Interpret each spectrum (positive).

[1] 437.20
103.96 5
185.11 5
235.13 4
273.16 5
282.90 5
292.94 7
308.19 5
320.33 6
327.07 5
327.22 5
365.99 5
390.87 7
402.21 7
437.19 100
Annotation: Tentative composition C24H30NaO6+. This ion alone may not settle the call. It comes off at 4.3 min.

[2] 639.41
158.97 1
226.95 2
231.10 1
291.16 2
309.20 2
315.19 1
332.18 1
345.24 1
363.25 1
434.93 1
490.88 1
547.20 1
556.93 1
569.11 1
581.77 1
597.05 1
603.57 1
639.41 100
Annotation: Tentative composition C33H60NaO10+. This ion alone may not settle the call. It comes off at 6.8 min.

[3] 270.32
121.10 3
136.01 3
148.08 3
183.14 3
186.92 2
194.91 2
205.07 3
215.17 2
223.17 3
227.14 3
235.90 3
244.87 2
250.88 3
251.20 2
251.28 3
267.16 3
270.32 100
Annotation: Tentative composition C18H40N+. A better scan would help confirm this. It comes off at 7.1 min.

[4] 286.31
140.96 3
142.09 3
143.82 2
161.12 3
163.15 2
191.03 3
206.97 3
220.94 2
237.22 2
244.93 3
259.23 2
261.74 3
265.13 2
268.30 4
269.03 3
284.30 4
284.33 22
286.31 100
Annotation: Tentative composition C18H40NO+. A better scan would help confirm this. It comes off at 7.4 min.

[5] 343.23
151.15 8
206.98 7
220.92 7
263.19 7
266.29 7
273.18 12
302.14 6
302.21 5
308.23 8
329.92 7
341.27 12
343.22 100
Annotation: Tentative composition C22H31O3+. A better scan would help confirm this. It comes off at 7.9 min.

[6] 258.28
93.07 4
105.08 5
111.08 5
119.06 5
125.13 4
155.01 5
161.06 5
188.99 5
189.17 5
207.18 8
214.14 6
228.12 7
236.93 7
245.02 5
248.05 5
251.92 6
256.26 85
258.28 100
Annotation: Tentative composition C16H36NO+. A better scan would help confirm this. It comes off at 8.1 min.

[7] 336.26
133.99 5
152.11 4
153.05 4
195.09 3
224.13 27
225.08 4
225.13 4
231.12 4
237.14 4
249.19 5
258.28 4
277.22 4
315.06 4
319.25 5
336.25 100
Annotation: Tentative composition C20H34NO3+. It comes off at 8.2 min.

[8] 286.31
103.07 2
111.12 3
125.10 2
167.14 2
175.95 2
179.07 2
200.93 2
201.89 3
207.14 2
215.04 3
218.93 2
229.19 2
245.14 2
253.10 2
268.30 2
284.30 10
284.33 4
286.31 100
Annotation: Tentative composition C18H40NO+. A better scan would help confirm this. It comes off at 8.3 min.

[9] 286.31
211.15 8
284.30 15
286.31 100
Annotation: Composition C18H40NO+; not identified further. A better scan would help confirm this. It comes off at 8.8 min.

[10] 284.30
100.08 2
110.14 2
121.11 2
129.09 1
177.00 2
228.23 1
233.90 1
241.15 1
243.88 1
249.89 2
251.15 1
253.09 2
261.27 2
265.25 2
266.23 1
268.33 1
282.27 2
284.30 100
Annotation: Tentative composition C18H38NO+. A better scan would help confirm this. It comes off at 9.3 min.

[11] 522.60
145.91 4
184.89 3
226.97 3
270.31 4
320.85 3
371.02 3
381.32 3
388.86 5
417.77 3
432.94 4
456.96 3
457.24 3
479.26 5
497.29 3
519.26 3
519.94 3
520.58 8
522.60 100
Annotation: Tentative composition C36H76N+. A better scan would help confirm this. It comes off at 9.6 min.

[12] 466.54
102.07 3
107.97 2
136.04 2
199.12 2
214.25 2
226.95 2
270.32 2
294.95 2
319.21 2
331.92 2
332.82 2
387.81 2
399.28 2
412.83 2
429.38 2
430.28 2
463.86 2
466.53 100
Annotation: Tentative composition C32H68N+. A better scan would help confirm this. It comes off at 9.6 min.

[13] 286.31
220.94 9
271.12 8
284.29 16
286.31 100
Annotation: Tentative composition C18H40NO+. A better scan would help confirm this. It comes off at 9.9 min.

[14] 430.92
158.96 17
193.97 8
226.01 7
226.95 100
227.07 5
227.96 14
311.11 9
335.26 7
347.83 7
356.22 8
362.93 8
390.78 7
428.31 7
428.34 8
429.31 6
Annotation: Reads as inorganic or metal-containing ion. Estimated probability 0.80. It comes off at 10.0 min.

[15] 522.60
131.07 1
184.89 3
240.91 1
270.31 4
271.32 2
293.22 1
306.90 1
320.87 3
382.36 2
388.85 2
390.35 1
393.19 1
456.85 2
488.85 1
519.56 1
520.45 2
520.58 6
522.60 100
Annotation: Tentative composition C36H76N+. A better scan would help confirm this. It comes off at 10.1 min.

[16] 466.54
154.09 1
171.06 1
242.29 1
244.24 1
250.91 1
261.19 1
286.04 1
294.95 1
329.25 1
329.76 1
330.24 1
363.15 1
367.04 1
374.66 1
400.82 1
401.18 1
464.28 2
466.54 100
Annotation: Tentative composition C32H68N+. A better scan would help confirm this. It comes off at 10.2 min.

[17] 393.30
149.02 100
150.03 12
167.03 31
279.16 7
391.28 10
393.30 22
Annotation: Ion C22H42NaO4+, likely [M+Na]+ of C22H42O4; structure open. It comes off at 10.3 min.

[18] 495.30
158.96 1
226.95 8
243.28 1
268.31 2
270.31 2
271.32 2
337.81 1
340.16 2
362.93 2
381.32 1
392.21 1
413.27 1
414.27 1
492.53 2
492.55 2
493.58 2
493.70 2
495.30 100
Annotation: Tentative composition C29H45NaO3P+. This ion alone may not settle the call. It comes off at 10.3 min.

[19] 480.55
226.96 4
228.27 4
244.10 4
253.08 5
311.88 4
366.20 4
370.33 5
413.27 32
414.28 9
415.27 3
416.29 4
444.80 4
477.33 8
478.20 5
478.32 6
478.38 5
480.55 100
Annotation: Tentative composition C33H70N+. A better scan would help confirm this. It comes off at 10.3 min.

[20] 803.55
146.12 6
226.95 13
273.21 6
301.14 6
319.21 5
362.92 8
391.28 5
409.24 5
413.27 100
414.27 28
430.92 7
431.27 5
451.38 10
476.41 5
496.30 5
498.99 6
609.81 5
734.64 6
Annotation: Tentative composition C48H76NaO8+. Estimated probability 0.77. It comes off at 10.3 min.

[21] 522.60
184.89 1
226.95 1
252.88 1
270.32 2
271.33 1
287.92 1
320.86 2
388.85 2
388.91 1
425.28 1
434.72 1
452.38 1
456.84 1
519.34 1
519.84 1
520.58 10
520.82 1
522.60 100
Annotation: Tentative composition C36H76N+. A better scan would help confirm this. It comes off at 10.6 min.

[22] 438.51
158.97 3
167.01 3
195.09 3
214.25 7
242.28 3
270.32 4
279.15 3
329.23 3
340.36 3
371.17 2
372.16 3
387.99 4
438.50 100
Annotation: Tentative composition C30H64N+. A better scan would help confirm this. It comes off at 10.8 min.

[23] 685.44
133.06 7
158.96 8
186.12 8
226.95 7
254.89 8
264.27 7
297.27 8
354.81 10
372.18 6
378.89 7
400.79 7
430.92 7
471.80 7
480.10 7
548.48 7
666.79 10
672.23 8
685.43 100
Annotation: Tentative composition C42H63NaO4P+. This ion alone may not settle the call. It comes off at 10.8 min.

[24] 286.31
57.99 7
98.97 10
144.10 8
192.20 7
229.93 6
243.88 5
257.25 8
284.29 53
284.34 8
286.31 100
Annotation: Composition C18H40NO+; not identified further. A better scan would help confirm this. It comes off at 10.9 min.

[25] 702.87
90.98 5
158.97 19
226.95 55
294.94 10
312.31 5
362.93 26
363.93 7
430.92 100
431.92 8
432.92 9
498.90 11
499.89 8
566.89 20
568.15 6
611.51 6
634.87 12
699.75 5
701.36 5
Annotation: Probably not a sample metabolite as such: salt cluster ion, C10H6O16F6Na9+. Estimated probability 0.91. It comes off at 10.9 min.

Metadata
Source: Cyanobacteria
Instrument: maXis
Preparation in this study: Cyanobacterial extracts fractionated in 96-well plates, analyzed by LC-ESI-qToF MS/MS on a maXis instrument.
Method: LC-ESI-qToF MS/MS, maXis
Dataset: Cyanobacteria
Repository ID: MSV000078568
